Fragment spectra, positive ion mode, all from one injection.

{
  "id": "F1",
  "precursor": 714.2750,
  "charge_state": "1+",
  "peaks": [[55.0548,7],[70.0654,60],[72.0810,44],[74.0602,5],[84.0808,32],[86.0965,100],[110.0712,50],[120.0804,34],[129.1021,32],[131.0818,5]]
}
By mass alone: 131.0818 C5H11N2O2+, 129.1021 C6H13N2O+, 120.0804 C8H10N+, 110.0712 C5H8N3+, 86.0965 C5H12N+, 84.0808 C5H10N+, 74.0602 C3H8NO+, 72.0810 C4H10N+, 70.0654 C4H8N+, 55.0548 C4H7+. No confident formula. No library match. Eluted at 4.5 min.

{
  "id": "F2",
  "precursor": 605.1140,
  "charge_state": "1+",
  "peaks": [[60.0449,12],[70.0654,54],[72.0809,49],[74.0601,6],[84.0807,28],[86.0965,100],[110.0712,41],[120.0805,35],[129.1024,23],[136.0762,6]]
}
By mass alone: 136.0762 C8H10NO+, 129.1024 C6H13N2O+, 120.0805 C8H10N+, 110.0712 C5H8N3+, 86.0965 C5H12N+, 84.0807 C5H10N+, 74.0601 C3H8NO+, 72.0809 C4H10N+, 70.0654 C4H8N+, 60.0449 C2H6NO+. No confident formula. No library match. Eluted at 4.4 min.

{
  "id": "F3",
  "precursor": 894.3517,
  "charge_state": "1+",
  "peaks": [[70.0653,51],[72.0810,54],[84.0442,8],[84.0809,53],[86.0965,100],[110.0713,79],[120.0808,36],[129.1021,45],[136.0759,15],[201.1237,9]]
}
By mass alone: 136.0759 C8H10NO+, 129.1021 C6H13N2O+, 120.0808 C8H10N+, 110.0713 C5H8N3+, 86.0965 C5H12N+, 84.0809 C5H10N+, 84.0442 C4H6NO+, 72.0810 C4H10N+, 70.0653 C4H8N+. No confident formula. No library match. Eluted at 4.6 min.
